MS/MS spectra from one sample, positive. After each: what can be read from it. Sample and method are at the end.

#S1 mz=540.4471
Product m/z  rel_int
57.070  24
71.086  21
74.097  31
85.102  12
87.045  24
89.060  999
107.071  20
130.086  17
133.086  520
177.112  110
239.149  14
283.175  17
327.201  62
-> [M+NH4]+ of C28H58O8; a weak lead is CCCCCCCCCCCCCCOCCOCCOCCOCCOCCOCCOCCO or something close to it. Likely class: Organooxygen compounds. Confidence 0.60. RT 10.8 min.
Possible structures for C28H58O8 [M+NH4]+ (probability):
  CCCCCCCCCCCCCCOCCOCCOCCOCCOCCOCCOCCO 0.60
  other 0.40

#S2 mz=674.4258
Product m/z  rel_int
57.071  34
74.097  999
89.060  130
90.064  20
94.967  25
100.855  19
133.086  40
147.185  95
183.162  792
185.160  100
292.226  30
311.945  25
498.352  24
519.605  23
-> Tentative formulas, best first: C38H60NO9+ (score 0.47, explains 68%). Low-mass fragments fit 89.060 C4H9O2+, 74.097 C4H12N+. RT 10.8 min.

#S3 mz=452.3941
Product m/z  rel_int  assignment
57.071  33
71.086  31
74.097  19
85.102  17
87.045  13
89.060  999
107.070  22
130.087  13
133.086  482
151.097  38
177.112  68
195.123  38
217.901  22
239.149  235  C10H23O6+
-> Likely CCCCCCCCCCCCCCOCCOCCOCCOCCOCCO or a close isomer (C24H50O6, [M+NH4]+). Likely class: Organooxygen compounds. Confidence 0.75. RT 10.9 min.
Possible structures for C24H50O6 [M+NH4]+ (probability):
  CCCCCCCCCCCCCCOCCOCCOCCOCCOCCO 0.75
  other 0.25

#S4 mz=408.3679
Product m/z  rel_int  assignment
57.071  53  C4H9+
71.086  35
73.029  11
74.097  105
80.948  14
85.101  16
89.060  999
107.071  86  C4H11O3+
130.086  13
133.086  445
151.096  72  C6H15O4+
177.112  69
195.102  14
195.123  536  C8H19O5+
-> [M+NH4]+ of C22H46O5; a weak lead is 2-[2-[2-(2-tetradecoxyethoxy)ethoxy]ethoxy]ethanol, CCCCCCCCCCCCCCOCCOCCOCCOCCO or something close to it. Likely class: Organooxygen compounds. Confidence 0.65. RT 10.9 min.
Possible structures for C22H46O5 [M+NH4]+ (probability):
  2-[2-[2-(2-tetradecoxyethoxy)ethoxy]ethoxy]ethanol, CCCCCCCCCCCCCCOCCOCCOCCOCCO 0.65
  other 0.35

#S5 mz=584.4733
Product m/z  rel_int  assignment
57.071  277  C4H9+
69.070  39
71.086  267  C5H11+
73.065  85  C4H9O+
74.097  50
83.086  39
85.102  168  C6H13+
87.045  37
89.060  999  C4H9O2+
91.076  15
97.101  32
99.117  24
107.071  19
111.117  23
117.092  40
130.086  13
133.086  376  C6H13O3+
177.112  90  C8H17O4+
216.962  46
216.988  24
303.309  12
303.347  14
-> [M+NH4]+ of C30H62O9; a weak lead is CCCCCCCCCCCCCCOCCOCCOCCOCCOCCOCCOCCOCCO or something close to it. Likely class: Organooxygen compounds. Confidence 0.61. RT 10.9 min.
Possible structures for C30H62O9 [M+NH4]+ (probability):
  CCCCCCCCCCCCCCOCCOCCOCCOCCOCCOCCOCCOCCO 0.61
  other 0.39

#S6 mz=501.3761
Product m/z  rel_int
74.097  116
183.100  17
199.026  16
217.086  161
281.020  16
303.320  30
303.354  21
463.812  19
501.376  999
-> The ion is C26H54NaO7+. Another ion of the same compound would help confirm this. RT 10.9 min.

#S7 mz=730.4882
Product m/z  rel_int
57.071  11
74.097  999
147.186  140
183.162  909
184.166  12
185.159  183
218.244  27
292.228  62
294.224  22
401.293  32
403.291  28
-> Tentative formulas, best first: C42H68NO9+ (score 0.36, explains 61%). Low-mass fragments fit 74.097 C4H12N+. RT 11.0 min.

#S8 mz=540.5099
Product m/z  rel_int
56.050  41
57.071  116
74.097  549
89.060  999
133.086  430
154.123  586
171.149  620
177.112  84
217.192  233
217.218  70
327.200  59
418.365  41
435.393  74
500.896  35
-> Low-mass fragments fit 171.149 C9H19N2O+, 154.123 C9H16NO+, 133.086 C6H13O3+, 89.060 C4H9O2+, 74.097 C4H12N+, 57.071 C4H9+. Often a marker: 133.086 (polyethylene glycol unit), 89.060 (polyethylene glycol unit); isomers are possible. RT 11.0 min.

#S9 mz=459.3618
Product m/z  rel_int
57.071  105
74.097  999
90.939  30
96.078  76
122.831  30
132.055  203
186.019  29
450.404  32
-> Tentative formulas, best first: C25H51N2O3S+ (score 0.16, explains 43%). Low-mass fragments fit 74.097 C4H12N+. RT 11.1 min.

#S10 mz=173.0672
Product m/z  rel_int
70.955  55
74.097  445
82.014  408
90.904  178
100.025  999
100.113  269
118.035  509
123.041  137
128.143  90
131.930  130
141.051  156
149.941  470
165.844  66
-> No confident match or formula. RT 11.1 min.

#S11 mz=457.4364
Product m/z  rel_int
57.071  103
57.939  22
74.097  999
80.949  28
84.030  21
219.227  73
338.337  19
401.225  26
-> Tentative formulas, best first: C27H57N2O3+ (score 0.41, explains 43%). Low-mass fragments fit 74.097 C4H12N+. RT 11.1 min.

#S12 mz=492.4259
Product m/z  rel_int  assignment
57.070  130  C4H9+
66.950  46
74.097  999  C4H12N+
127.836  54
362.910  50
-> Ion formula probably C27H58NO6+. Confidence 0.52. RT 11.1 min.
Possible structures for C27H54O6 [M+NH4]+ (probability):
  dodecyl 2-dodecoxy-3,3,3-trihydroxypropanoate, CCCCCCCCCCCCOC(=O)C(OCCCCCCCCCCCC)C(O)(O)O 0.10
  other 0.90

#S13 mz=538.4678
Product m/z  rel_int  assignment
57.071  233  C4H9+
71.086  127  C5H11+
74.097  999
83.899  51
83.905  49
85.101  65  C6H13+
87.044  92  C4H7O2+
89.060  165
167.089  55
188.929  55
283.282  87
310.692  57
367.342  53
-> Ion formula probably C29H64NO7+. Confidence 0.80. RT 11.1 min.

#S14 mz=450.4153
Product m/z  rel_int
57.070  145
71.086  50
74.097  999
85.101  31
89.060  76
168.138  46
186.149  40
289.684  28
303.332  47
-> Low-mass fragments fit 89.060 C4H9O2+, 74.097 C4H12N+, 71.086 C5H11+, 57.070 C4H9+. RT 11.2 min.

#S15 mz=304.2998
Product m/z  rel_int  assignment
57.071  28  C4H9+
58.066  210  C3H8N+
80.050  163  C5H6N+
80.948  35
91.055  631  C7H7+
106.085  26
190.988  50
212.237  251  C14H30N+ loss of C7H8
214.005  30
304.300  999  C21H38N+ (precursor)
-> [M]+ of C21H38N; a weak lead is Benzododecinium, CCCCCCCCCCCC[N+](C)(C)Cc1ccccc1 or something close to it. Confidence 0.69. RT 11.2 min.
Possible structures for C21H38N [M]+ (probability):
  Benzododecinium, CCCCCCCCCCCC[N+](C)(C)Cc1ccccc1 0.69
  Cetylpyridinium, CCCCCCCCCCCCCCCC[n+]1ccccc1 0.06
  other 0.25

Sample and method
Source given for the study: environmental samples
Instrument: Q Exactive
Preparation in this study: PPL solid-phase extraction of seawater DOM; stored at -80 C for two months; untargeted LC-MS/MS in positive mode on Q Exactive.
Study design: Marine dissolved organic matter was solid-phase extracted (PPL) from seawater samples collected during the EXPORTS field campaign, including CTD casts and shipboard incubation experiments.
Sample metadata: method: LC-MS/MS positive mode, Q Exactive; material: seawater dissolved organic matter (PPL extract); setting: CTD cast seawater
Dataset: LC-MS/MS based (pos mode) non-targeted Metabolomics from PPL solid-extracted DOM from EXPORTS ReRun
